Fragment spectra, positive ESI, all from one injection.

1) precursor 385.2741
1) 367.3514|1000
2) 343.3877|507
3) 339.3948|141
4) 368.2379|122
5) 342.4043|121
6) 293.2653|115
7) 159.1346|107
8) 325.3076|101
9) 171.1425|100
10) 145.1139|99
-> Best ion formula, uncertain: C25H37O3+. Some main peaks are unassigned, so the spectrum may be mixed. RT = 2155 s

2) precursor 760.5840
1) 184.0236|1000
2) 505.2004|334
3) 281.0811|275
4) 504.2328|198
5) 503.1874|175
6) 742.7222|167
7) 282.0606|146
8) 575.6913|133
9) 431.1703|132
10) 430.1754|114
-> Best ion formula, uncertain: C42H83NO8P+. RT = 2157 s

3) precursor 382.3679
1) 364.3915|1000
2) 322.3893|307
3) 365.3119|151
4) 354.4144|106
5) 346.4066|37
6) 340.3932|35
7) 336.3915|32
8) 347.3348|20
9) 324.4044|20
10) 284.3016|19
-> Best ion formula, uncertain: C24H48NO2+. Some main peaks are unassigned, so the spectrum may be mixed. RT = 2162 s

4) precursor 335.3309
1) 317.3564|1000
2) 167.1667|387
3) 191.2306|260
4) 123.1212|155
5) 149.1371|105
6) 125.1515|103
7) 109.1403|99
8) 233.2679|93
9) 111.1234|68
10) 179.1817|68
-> Ion formula C23H43O+; adduct and structure open. This scan alone may not settle the call. Some main peaks are unassigned, so the spectrum may be mixed. RT = 2173 s

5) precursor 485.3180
1) 429.2547|1000 = C26H38O3P+ (C4H8 lost)
2) 485.3174|154 = C30H46O3P+ (precursor)
3) 373.1925|121 = C22H30O3P+
-> Best ion formula, uncertain: C30H46O3P+. Likely class: Benzene and substituted derivatives. RT = 2173 s

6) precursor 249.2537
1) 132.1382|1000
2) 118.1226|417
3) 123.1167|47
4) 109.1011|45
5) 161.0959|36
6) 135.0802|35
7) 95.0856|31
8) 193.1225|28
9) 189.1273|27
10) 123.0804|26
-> Fragments with one fitting formula: 132.1382 C7H18NO+, 118.1226 C6H16NO+. RT = 2175 s

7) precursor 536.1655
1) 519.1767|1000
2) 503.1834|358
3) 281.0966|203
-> Likely siloxane background ion. This scan alone may not settle the call. RT = 2179 s

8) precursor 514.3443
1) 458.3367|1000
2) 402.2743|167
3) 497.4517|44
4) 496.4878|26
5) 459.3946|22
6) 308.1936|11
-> Best ion formula, uncertain: C31H49NO3P+. Another ion of the same compound would help confirm this. Some main peaks are unassigned, so the spectrum may be mixed. RT = 2183 s

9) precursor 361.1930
1) 361.1920|1000 = C21H30O3P+ (precursor)
2) 305.1298|798 = C17H22O3P+ (C4H8 lost)
3) 249.0670|208 = C13H14O3P+
4) 135.0804|14
5) 149.0961|9
-> C21H30O3P+; most likely C21H29O3P as [M+H]+. No structure assigned. Likely class: Benzene and substituted derivatives. RT = 2197 s.
Chance of each structure for C21H29O3P [M+H]+: 20% CC(C)(C)c1ccc(OP(C)(=O)Oc2ccc(C(C)(C)C)cc2)cc1; 4% CC(C)(C)c1ccccc1OP(C)(=O)Oc1ccccc1C(C)(C)C (in silico); 76% none of these

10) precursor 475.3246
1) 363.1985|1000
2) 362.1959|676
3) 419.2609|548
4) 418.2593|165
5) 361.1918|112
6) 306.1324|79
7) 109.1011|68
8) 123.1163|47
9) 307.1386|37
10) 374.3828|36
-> Mass differences fit C4H8 to 419.2609. Fragments with one fitting formula: 109.1011 C8H13+. RT = 2206 s

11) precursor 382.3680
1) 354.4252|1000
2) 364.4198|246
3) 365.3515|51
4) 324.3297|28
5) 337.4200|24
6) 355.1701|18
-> Best ion formula, uncertain: C24H48NO2+. Some main peaks are unassigned, so the spectrum may be mixed. RT = 2223 s

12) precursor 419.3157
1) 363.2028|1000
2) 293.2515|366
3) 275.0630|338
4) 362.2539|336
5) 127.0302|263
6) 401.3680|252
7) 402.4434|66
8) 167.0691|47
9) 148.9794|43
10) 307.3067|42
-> Best ion formula, uncertain: C26H43O4+. This scan alone may not settle the call. Some main peaks are unassigned, so the spectrum may be mixed. RT = 2225 s

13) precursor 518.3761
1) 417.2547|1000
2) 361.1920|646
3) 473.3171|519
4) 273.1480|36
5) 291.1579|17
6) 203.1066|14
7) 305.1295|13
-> Ranked ion formulas (unconfirmed): C31H53NO3P+ (96% of fragment height). Mass differences fit C2H7N to 473.3171. RT = 2227 s

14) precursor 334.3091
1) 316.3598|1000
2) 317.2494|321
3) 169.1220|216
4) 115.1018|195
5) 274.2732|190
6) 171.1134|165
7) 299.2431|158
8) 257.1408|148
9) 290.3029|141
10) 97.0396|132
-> Best ion formula, uncertain: C22H40NO+. This scan alone may not settle the call. RT = 2242 s

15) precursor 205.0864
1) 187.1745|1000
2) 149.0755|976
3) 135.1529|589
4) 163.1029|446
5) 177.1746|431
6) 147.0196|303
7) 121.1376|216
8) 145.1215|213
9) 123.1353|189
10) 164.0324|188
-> Best ion formula, uncertain: C12H13O3+. This scan alone may not settle the call. Some main peaks are unassigned, so the spectrum may be mixed. RT = 2244 s

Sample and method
Sample origin: Homo sapiens
MS platform: LTQ Orbitrap Velos
Method: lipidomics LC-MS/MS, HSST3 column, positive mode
Material: primary lung fibroblasts
Time: 48 h
Treatment: icMERS-CoV infection
Data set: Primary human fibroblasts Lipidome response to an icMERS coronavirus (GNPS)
